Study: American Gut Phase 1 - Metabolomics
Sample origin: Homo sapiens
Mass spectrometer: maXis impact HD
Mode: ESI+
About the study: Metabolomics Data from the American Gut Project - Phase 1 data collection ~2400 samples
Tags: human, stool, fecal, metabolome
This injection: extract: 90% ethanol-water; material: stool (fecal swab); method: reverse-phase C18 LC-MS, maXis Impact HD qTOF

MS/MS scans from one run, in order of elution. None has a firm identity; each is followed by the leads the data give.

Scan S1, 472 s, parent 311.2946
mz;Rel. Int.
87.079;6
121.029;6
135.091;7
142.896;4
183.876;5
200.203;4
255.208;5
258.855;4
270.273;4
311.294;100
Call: Best ion formula, uncertain: C20H39O2+.

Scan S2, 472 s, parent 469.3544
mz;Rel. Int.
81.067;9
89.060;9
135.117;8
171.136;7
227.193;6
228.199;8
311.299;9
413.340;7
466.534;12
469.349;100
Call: Best ion formula, uncertain: C27H49O6+. A better scan would help confirm this.

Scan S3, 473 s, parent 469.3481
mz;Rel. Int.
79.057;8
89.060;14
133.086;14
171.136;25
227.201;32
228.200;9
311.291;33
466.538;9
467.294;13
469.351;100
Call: By mass alone: 133.086 C6H13O3+, 89.060 C4H9O2+. Possible markers: 133.086 (polyethylene glycol unit), 89.060 (polyethylene glycol unit). No confident formula. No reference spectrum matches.

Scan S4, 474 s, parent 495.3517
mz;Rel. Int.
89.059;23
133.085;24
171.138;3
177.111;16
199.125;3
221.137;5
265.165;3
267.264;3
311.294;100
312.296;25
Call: By mass alone: 89.059 C4H9O2+. Possible markers: 89.059 (polyethylene glycol unit). Candidate ion formulas, none certain: C25H51O9+ (score 0.50, explains 65%). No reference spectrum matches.

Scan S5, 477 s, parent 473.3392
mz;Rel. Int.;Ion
80.054;4;
89.059;14;
131.070;4;
133.084;37;
177.111;21;
221.140;6;
265.164;4;
267.263;3;
311.294;100;C20H39O2+
312.298;18;
Call: [M+Na]+ of C31H46O2; a weak lead is Phylloquinone, CC(=CCC1=C(C)C(=O)c2ccccc2C1=O)CCCC(C)CCCC(C)CCCC(C)C or something close to it. A better scan would help confirm this.
Structure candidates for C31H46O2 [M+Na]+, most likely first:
54% Phylloquinone, CC(=CCC1=C(C)C(=O)c2ccccc2C1=O)CCCC(C)CCCC(C)CCCC(C)C
46% something else

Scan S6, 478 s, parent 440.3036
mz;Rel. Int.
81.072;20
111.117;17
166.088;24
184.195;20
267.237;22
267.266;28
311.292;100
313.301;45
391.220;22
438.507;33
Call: By mass alone: 111.117 C8H15+. No confident formula. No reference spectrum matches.

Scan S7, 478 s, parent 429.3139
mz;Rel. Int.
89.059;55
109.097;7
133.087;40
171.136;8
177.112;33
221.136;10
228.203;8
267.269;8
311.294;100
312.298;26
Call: Best ion formula, uncertain: C26H41N2O3+. A better scan would help confirm this.

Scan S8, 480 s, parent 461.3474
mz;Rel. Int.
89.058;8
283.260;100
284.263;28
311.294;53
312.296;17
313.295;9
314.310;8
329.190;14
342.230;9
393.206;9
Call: Best ion formula, uncertain: C25H49O7+. A better scan would help confirm this.

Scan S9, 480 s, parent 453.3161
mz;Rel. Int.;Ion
88.930;7;
89.060;9;
95.082;11;
177.110;16;
178.128;8;
311.295;86;C20H39O2+
312.302;22;
387.728;8;
451.793;14;
453.315;100;C24H46NaO6+ precursor
Call: [M+Na]+ of C24H46O6; a weak lead is Sorbitan stearate, CCCCCCCCCCCCCCCCCC(=O)OCC(O)C1OCC(O)C1O or something close to it. A better scan would help confirm this.
Structure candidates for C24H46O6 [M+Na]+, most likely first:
55% Sorbitan stearate, CCCCCCCCCCCCCCCCCC(=O)OCC(O)C1OCC(O)C1O
3% Diglyceryl monooleate, CCCCCCCCC=CCCCCCCCC(=O)OCC(O)COCC(O)CO
42% something else

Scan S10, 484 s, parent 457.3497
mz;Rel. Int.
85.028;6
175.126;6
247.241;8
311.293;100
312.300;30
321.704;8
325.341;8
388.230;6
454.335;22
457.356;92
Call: Precursor loses C6H10O4 to 311.293. By mass alone: 85.028 C4H5O2+. No confident formula. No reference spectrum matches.

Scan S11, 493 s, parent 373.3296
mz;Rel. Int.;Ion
89.057;2;
95.086;3;
97.101;2;
266.982;2;
267.273;11;
311.294;100;C20H39O2+ (C2H6O2 lost)
312.296;20;
313.290;4;
356.032;3;
Call: Ion C22H45O4+, likely [M+H]+ of C22H44O4; structure open. Likely class: Fatty Acyls. A better scan would help confirm this.
Structure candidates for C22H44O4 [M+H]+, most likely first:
37% 2-(2-hydroxyethoxy)ethyl octadecanoate, CCCCCCCCCCCCCCCCCC(=O)OCCOCCO
13% 2-(2-hydroxyethoxy)ethyl 16-methylheptadecanoate, CC(C)CCCCCCCCCCCCCCC(=O)OCCOCCO
4% 2-(2-hydroxyethoxy)ethyl 2-octyldecanoate, CCCCCCCCC(CCCCCCCC)C(=O)OCCOCCO
46% something else

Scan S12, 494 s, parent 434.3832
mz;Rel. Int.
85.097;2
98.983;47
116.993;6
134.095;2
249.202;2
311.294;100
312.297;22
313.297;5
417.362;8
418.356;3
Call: Composition C24H52NO5+; not identified further. Much of the strong signal is not assigned to this ion.

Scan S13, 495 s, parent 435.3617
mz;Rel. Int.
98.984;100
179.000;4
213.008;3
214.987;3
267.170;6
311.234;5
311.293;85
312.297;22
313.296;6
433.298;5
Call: [M+H]+ of C24H51O4P; a weak lead is didodecyl hydrogen phosphate, CCCCCCCCCCCCOP(=O)(O)OCCCCCCCCCCCC or something close to it.

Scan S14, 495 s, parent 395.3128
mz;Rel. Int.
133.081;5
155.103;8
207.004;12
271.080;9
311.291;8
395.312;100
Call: Best ion formula, uncertain: C22H44NaO4+.

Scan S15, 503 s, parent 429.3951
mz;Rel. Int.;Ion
95.083;10;
109.101;100;C8H13+
110.105;9;
127.111;17;C8H15O+
128.115;10;
167.070;5;
267.270;6;
393.338;6;
393.372;20;C26H49O2+ (2 H2O lost)
427.301;12;
Call: Composition C26H53O4+; not identified further. A better scan would help confirm this.

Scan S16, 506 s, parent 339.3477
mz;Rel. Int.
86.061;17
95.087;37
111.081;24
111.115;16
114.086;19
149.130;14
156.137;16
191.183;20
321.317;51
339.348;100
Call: By mass alone: 111.081 C7H11O+. No confident formula. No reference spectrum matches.

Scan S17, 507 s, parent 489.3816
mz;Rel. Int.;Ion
95.084;6;
117.094;6;
195.131;5;
311.294;100;C20H39O2+
312.294;19;
339.325;7;C22H43O2+
340.326;12;
345.728;6;
487.330;9;
487.363;16;
Call: Best ion formula, uncertain: C27H53O7+. A better scan would help confirm this.

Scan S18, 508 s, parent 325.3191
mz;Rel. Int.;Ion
81.075;5;
85.100;4;
151.146;4;
235.129;4;
257.273;4;
266.289;7;
284.294;100;C18H38NO+ (C2H3N lost)
285.296;27;
323.332;5;
325.319;6;C20H41N2O+ precursor
Call: Best ion formula, uncertain: C20H41N2O+. A better scan would help confirm this.

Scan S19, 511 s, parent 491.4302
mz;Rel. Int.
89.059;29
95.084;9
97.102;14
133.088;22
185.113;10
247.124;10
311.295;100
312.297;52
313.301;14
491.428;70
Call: Best ion formula, uncertain: C28H59O6+. A better scan would help confirm this. Much of the strong signal is not assigned to this ion.

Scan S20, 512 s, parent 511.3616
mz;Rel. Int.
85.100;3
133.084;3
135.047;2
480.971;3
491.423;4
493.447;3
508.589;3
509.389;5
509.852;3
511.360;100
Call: Best ion formula, uncertain: C27H52NaO7+. Another ion of the same compound would help confirm this.

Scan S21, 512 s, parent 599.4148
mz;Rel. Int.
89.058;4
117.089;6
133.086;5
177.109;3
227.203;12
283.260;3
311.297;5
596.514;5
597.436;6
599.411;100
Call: Best ion formula, uncertain: C33H59O9+. A better scan would help confirm this.

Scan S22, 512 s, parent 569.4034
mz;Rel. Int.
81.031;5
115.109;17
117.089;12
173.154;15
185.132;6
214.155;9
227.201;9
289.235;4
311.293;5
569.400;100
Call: Best ion formula, uncertain: C30H58NaO8+. A better scan would help confirm this.

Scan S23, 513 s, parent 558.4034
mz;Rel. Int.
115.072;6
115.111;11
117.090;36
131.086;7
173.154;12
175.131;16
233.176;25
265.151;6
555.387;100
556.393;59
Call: By mass alone: 173.154 C10H21O2+, 131.086 C10H11+. No confident formula. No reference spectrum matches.

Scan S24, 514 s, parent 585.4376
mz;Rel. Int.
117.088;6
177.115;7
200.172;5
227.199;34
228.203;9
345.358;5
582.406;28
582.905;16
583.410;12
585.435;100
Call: Best ion formula, uncertain: C31H62NaO8+. A better scan would help confirm this.

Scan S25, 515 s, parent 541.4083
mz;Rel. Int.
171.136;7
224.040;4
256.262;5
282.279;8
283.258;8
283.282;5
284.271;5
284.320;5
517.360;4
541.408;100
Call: Best ion formula, uncertain: C29H58NaO7+. Another ion of the same compound would help confirm this.

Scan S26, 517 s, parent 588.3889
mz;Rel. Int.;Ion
117.091;5;C6H13O2+
133.083;6;
227.199;97;C14H27O2+
228.203;26;
310.306;4;
585.395;4;
585.440;13;
585.911;25;
586.411;14;
588.385;100;C34H54NO7+ precursor
Call: Best ion formula, uncertain: C34H54NO7+. A better scan would help confirm this.
Structure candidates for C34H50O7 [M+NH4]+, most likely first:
25% carbenoxolone, CC1(C(=O)O)CCC2(C)CCC3(C)C(=CC(=O)C4C5(C)CCC(OC(=O)CCC(=O)O)C(C)(C)C5CCC43C)C2C1
75% something else

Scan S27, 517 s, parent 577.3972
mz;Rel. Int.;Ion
117.091;7;C6H13O2+
133.084;6;
183.172;7;
227.199;100;C14H27O2+
228.203;7;
265.170;5;
339.321;11;
557.453;12;
575.376;11;
575.421;5;
Call: Best ion formula, uncertain: C30H57O10+. A better scan would help confirm this.
Structure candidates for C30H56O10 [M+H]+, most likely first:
10% C=C(C)C(=O)OCCOCCOCCOCCOCCOCCOCCOC(=O)CCCCCCCCCCC
8% CCCCCCCCCCCC(O)CC(=O)OC(CCCCCCC)CC(=O)OC1OC(CO)C(O)C(O)C1O
3% CCCCCCCCCCCC(CC(=O)OC(=O)CC(O)CCCCCCC)OC1OC(CO)C(O)C(O)C1O
79% something else

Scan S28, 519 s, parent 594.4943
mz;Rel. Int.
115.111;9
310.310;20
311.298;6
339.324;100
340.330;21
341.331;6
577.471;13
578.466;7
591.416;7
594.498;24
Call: Best ion formula, uncertain: C32H68NO8+. Much of the strong signal is not assigned to this ion.

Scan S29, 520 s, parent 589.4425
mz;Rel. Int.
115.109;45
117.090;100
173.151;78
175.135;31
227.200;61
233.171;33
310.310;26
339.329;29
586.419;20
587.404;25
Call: Best ion formula, uncertain: C36H61O6+. A better scan would help confirm this.

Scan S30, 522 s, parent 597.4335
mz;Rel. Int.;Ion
81.032;1;C5H5O+
117.090;1;C6H13O2+
173.154;1;
227.201;1;C14H27O2+
231.198;1;
339.324;3;C22H43O2+
340.331;1;
577.476;1;
594.491;1;
597.434;100;C32H62NaO8+ precursor
Call: Best ion formula, uncertain: C32H62NaO8+. Another ion of the same compound would help confirm this.
